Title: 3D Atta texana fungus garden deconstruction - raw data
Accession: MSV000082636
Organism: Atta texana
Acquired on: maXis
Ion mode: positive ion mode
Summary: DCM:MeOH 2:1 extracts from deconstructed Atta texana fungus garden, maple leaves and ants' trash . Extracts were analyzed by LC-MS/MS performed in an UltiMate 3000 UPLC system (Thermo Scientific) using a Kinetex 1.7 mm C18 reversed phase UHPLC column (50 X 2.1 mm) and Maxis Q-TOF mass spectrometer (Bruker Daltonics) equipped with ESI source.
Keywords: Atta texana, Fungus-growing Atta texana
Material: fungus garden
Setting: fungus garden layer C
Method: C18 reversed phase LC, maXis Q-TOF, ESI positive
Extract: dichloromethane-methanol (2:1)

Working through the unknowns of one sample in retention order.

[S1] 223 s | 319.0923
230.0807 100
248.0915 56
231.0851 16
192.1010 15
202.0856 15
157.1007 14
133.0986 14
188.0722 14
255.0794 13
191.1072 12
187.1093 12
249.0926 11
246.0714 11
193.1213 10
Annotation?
Ion formula probably C15H15N2O6+. Estimated probability 0.59.
Peaks:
  157.1007 C12H13+
  191.1072 C12H15O2+
  202.0856 C12H12NO2+
  230.0807 C13H12NO3+
  248.0915 C13H14NO4+

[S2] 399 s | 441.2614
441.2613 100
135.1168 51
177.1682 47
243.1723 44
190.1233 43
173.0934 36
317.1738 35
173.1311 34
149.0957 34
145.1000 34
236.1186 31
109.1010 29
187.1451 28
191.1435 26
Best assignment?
Ion formula probably C25H38NaO5+.

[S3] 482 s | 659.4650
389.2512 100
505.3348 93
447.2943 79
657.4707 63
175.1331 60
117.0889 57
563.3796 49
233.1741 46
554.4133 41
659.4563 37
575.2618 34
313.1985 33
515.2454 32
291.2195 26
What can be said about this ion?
Not annotated.

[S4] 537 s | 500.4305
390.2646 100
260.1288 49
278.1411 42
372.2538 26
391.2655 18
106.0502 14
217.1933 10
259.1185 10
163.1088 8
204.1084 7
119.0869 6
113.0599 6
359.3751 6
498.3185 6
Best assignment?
By mass alone: 113.0599 C6H9O2+, 106.0502 C3H8NO3+.
